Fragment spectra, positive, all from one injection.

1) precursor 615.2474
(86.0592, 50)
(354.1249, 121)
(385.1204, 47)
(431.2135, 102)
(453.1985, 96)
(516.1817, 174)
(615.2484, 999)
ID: Tentative composition C24H40N4NaO13+. It comes off at 49 s.

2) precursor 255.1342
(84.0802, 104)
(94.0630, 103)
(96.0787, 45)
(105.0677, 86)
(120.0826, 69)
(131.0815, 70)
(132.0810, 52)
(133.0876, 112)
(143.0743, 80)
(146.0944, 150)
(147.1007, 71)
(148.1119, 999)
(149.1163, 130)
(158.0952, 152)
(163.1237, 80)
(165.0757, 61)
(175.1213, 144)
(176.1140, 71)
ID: Tentative composition C12H19N2O4+. Another ion of the same compound would help confirm this. It comes off at 132 s.

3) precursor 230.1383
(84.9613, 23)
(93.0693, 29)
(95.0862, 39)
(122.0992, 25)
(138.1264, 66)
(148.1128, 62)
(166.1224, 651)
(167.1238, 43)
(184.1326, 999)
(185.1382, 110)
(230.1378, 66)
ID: Neutral losses: CH2O2 to 184.1326, CH2O2 + H2O to 166.1224. Tentative composition C11H20NO4+. This spectrum alone may not be enough to confirm it. It comes off at 138 s.

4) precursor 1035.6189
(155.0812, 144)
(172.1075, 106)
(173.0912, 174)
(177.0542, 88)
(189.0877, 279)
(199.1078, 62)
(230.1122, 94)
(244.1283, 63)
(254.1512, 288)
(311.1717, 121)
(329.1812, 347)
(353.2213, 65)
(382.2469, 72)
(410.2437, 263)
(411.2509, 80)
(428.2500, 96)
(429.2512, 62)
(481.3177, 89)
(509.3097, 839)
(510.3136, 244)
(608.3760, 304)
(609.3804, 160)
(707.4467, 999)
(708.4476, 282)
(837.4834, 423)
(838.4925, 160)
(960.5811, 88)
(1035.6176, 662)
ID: Tentative composition C48H83N12O13+. It comes off at 230 s.

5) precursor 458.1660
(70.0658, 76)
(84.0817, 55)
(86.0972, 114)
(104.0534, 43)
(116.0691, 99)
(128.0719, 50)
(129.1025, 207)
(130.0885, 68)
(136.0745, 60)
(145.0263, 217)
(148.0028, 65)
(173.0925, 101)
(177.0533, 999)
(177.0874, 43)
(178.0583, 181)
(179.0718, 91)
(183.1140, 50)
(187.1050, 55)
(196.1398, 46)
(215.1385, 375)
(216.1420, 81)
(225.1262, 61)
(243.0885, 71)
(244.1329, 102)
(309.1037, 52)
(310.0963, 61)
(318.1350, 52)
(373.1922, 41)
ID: Tentative composition C20H28NO11+. A better scan would help confirm this. It comes off at 175 s.

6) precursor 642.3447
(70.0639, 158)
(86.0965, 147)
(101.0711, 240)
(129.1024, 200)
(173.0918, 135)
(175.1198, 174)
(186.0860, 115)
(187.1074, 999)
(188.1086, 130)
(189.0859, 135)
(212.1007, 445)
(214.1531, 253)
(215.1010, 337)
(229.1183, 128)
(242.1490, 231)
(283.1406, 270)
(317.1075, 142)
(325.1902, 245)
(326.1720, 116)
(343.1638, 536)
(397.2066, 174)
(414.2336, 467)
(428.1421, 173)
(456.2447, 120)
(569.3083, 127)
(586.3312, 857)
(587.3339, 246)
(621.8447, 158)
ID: Likely formula C28H47N7O10 ([M+H]+, ion C28H48N7O10+). A better scan would help confirm this. It comes off at 211 s.

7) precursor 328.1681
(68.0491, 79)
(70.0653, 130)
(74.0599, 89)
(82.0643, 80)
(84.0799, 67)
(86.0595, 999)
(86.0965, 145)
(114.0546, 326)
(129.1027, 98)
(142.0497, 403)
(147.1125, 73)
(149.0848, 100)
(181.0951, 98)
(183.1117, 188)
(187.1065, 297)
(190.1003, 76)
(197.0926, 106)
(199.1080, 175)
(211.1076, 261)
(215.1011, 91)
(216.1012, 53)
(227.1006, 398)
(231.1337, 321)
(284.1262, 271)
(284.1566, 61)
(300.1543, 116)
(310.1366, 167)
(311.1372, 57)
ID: By mass alone: 142.0497 C6H8NO3+, 114.0546 C5H8NO2+, 86.0595 C4H8NO+. It comes off at 145 s.

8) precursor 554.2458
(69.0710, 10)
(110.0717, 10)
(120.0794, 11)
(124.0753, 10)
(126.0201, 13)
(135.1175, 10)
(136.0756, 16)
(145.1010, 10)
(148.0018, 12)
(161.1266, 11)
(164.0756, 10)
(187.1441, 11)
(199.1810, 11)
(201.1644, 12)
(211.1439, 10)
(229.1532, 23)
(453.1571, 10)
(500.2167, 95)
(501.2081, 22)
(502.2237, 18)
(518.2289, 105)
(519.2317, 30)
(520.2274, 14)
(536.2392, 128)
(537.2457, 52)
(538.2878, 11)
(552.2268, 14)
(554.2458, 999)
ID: By mass alone: 145.1010 C11H13+, 136.0756 C8H10NO+, 124.0753 C7H10NO+. It comes off at 248 s.

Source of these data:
Organism or sample type: Acinonyx jubatus
Instrument: maXis
This injection: time: Day 16; method: C18 positive ESI maXis; material: feces; health: unhealthy
Dataset: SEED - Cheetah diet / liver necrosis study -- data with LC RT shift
